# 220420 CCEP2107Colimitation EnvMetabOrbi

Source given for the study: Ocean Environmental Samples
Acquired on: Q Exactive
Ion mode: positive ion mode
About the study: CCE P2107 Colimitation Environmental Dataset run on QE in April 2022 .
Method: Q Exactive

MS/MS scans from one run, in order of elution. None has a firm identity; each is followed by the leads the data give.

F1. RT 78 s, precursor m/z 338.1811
1) Mz:98.0602; h:218; id:C5H8NO+
2) Mz:126.0553; h:196; id:C6H8NO2+
3) Mz:127.0393; h:174; id:C6H7O3+
4) Mz:130.0865; h:554; id:C6H12NO2+
5) Mz:144.1021; h:194; id:C7H14NO2+
6) Mz:146.0816; h:288; id:C6H12NO3+
7) Mz:160.0972; h:483; id:C7H14NO3+
8) Mz:288.1447; h:183; id:C13H22NO6+
9) Mz:306.1546; h:999; id:C13H24NO7+
10) Mz:321.1088; h:263
Interpretation: Likely formula C14H27NO8 ([M+H]+, ion C14H28NO8+). Likely class: Organooxygen compounds. Estimated probability 0.83.

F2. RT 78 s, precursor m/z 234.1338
1) Mz:83.0494; h:365; id:C5H7O+
2) Mz:99.0441; h:999; id:C5H7O2+
3) Mz:111.0442; h:600; id:C6H7O2+
4) Mz:124.0759; h:290; id:C7H10NO+
5) Mz:125.0598; h:621; id:C7H9O2+
6) Mz:128.0707; h:351; id:C6H10NO2+
7) Mz:142.0864; h:510; id:C7H12NO2+
8) Mz:184.0970; h:416; id:C9H14NO3+
9) Mz:202.1075; h:656; id:C9H16NO4+
10) Mz:217.1077; h:390; id:C10H17O5+
Interpretation: Tentatively N-(4-hydroxy-2,5-dimethoxy-6-methyloxan-3-yl)acetamide, COC1OC(C)C(OC)C(O)C1NC(C)=O or a related isomer (C10H19NO5, [M+H]+). Likely class: Organooxygen compounds. Estimated probability 0.51.

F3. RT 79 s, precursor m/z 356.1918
1) Mz:85.0286; h:640; id:C4H5O2+
2) Mz:97.0285; h:418; id:C5H5O2+
3) Mz:99.0442; h:351; id:C5H7O2+
4) Mz:111.0441; h:398; id:C6H7O2+
5) Mz:115.0392; h:424; id:C5H7O3+
6) Mz:127.0392; h:422; id:C6H7O3+
7) Mz:140.1070; h:999; id:C8H14NO+
8) Mz:311.1244; h:356
9) Mz:321.1024; h:379
10) Mz:339.1157; h:798
Interpretation: Best ion formula, uncertain: C14H30NO9+. Another ion of the same compound would help confirm this. Estimated probability 0.76.

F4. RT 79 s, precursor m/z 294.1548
1) Mz:124.0759; h:129; id:C7H10NO+
2) Mz:160.0968; h:145; id:C7H14NO3+
3) Mz:166.0722; h:165
4) Mz:196.0605; h:197; id:C9H10NO4+
5) Mz:221.1174; h:374
6) Mz:226.1079; h:139; id:C11H16NO4+
7) Mz:244.1184; h:457; id:C11H18NO5+
8) Mz:262.1292; h:999; id:C11H20NO6+
9) Mz:276.1260; h:139
10) Mz:277.1191; h:198
Interpretation: Likely formula C12H23NO7 ([M+H]+, ion C12H24NO7+). Estimated probability 0.74.

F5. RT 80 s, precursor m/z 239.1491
1) Mz:87.0442; h:27
2) Mz:89.0599; h:999; id:C4H9O2+ (piece *CCOCCO)
3) Mz:133.0860; h:434; id:C6H13O3+ (piece *CCOCCOCCO)
4) Mz:139.0392; h:23
5) Mz:151.0971; h:33
6) Mz:177.1134; h:46
7) Mz:195.1221; h:22
8) Mz:207.0769; h:44
9) Mz:221.0947; h:43
10) Mz:221.1313; h:32
Interpretation: Likely pentaethylene glycol, OCCOCCOCCOCCOCCO (C10H22O6, [M+H]+). Likely class: Organooxygen compounds. Estimated probability 0.88.
Possible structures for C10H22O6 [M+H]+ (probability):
pentaethylene glycol, OCCOCCOCCOCCOCCO 0.88
not listed 0.12

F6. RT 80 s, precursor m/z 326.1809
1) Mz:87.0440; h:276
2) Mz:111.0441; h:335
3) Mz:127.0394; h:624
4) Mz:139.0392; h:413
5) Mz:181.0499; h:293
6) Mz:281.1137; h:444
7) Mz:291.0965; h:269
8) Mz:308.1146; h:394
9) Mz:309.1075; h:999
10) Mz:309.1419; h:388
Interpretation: Best ion formula, uncertain: C13H28NO8+. This spectrum alone may not be enough to confirm it.

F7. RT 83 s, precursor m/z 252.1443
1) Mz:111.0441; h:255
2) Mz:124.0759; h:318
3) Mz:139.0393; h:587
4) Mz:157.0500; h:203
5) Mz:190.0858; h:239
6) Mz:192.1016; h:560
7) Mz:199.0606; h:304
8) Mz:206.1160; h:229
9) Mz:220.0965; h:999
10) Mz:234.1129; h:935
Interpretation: Composition C10H22NO6+; not identified further. Another ion of the same compound would help confirm this.

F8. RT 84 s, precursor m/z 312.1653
1) Mz:111.0444; h:368; id:C6H7O2+
2) Mz:127.0393; h:619; id:C6H7O3+
3) Mz:139.0393; h:938; id:C7H7O3+
4) Mz:155.0341; h:425; id:C7H7O4+
5) Mz:167.0341; h:418; id:C8H7O4+
6) Mz:185.0448; h:570
7) Mz:199.0600; h:350; id:C9H11O5+
8) Mz:245.0661; h:999
9) Mz:267.1344; h:411
10) Mz:295.1277; h:519
Interpretation: Best ion formula, uncertain: C12H26NO8+. Another ion of the same compound would help confirm this. Estimated probability 0.89.
